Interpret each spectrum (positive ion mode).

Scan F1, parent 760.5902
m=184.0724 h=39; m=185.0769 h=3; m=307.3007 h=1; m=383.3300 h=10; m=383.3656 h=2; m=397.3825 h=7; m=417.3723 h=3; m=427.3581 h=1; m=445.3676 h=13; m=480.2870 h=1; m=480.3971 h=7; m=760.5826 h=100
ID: Tentatively the lipid PC 34:1 (C42H82NO8P, [M+H]+). This scan alone may not settle the call. RT = 11.3 min

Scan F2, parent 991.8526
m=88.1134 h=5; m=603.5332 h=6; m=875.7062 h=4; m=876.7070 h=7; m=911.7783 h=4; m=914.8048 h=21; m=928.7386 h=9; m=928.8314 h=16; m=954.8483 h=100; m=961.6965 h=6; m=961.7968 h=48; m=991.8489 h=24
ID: Tentative composition C64H112NO6+. What was isolated is the M+1 isotope of that ion. RT = 10.1 min

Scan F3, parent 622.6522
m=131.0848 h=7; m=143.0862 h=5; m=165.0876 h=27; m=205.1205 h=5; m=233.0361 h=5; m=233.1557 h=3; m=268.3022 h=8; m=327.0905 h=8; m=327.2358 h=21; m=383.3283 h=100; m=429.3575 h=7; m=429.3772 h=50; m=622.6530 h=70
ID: By mass alone: 143.0862 C11H11+, 131.0848 C10H11+. No formula scored well. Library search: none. RT = 9.2 min

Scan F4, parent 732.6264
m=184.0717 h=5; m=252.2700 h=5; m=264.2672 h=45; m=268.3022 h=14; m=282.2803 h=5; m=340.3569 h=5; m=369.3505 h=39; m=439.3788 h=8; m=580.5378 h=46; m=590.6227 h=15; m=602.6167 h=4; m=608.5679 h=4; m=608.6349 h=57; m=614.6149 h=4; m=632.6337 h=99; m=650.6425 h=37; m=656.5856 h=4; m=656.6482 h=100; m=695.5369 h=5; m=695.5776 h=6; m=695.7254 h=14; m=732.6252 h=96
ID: Formula candidates: C42H87NO6P+ 0.59. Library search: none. RT = 9.0 min

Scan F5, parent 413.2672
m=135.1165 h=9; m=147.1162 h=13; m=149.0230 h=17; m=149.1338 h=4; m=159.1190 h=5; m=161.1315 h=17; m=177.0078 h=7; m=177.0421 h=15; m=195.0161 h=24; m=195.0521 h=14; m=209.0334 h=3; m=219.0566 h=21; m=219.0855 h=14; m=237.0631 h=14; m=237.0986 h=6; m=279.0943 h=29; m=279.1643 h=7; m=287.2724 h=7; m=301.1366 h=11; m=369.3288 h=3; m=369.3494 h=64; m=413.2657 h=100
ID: Tentative composition C24H38NaO4+. This scan alone may not settle the call. Some main peaks are unassigned, so the spectrum may be mixed. RT = 8.8 min

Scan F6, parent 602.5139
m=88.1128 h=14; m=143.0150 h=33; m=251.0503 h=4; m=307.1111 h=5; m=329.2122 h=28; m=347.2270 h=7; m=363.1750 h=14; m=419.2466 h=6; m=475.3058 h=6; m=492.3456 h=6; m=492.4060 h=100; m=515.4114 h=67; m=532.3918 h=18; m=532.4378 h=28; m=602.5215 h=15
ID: Tentative composition C38H68NO4+. RT = 11.2 min

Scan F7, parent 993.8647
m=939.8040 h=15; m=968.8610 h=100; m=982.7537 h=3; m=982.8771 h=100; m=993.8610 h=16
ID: Tentative composition C64H114NO6+. What was isolated is the M+1 isotope of that ion. RT = 10.4 min

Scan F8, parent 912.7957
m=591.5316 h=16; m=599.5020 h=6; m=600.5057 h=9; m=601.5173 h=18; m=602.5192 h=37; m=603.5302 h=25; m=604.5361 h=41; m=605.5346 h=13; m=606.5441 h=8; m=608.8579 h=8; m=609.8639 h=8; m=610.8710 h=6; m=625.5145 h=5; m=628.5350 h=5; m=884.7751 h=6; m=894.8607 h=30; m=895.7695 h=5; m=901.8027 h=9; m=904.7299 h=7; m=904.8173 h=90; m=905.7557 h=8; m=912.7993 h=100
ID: Tentative composition C58H106NO6+. This scan alone may not settle the call. RT = 10.5 min

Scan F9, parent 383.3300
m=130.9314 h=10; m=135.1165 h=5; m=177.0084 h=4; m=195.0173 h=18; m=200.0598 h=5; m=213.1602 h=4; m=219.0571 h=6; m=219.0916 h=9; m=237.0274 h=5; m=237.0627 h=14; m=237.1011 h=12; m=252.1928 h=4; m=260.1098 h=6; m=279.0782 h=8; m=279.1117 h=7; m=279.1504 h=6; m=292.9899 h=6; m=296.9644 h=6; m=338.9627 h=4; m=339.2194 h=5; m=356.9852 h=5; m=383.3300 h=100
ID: By mass alone: 135.1165 C10H15+. No formula scored well. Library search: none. RT = 18.1 min

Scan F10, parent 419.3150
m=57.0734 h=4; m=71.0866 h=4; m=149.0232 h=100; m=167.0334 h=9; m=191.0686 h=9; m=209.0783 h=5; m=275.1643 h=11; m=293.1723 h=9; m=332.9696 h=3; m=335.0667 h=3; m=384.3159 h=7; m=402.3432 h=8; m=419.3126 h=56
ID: Tentative composition C26H43O4+. This spectrum alone may not be enough to confirm it. RT = 17.1 min

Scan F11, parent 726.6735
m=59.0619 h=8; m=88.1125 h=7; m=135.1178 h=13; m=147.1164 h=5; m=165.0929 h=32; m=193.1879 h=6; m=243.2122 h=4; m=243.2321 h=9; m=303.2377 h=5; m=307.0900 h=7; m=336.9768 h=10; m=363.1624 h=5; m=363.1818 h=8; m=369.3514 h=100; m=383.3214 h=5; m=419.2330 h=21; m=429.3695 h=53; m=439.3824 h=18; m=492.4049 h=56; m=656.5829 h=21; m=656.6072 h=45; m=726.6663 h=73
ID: By mass alone: 147.1164 C11H15+, 135.1178 C10H15+, 88.1125 C5H14N+. No formula scored well. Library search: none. RT = 9.6 min

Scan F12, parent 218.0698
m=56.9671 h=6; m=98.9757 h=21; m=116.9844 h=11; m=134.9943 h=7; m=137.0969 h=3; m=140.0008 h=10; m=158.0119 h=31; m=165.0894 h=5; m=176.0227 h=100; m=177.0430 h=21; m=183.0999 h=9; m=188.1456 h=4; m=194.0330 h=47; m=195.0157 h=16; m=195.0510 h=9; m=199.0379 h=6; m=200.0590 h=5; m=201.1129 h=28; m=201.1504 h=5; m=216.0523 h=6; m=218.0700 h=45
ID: Likely calcium adduct ion: CaC7H16NO4+. RT = 13.9 min

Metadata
Source: Homo sapiens
This injection: material: plasma
Title: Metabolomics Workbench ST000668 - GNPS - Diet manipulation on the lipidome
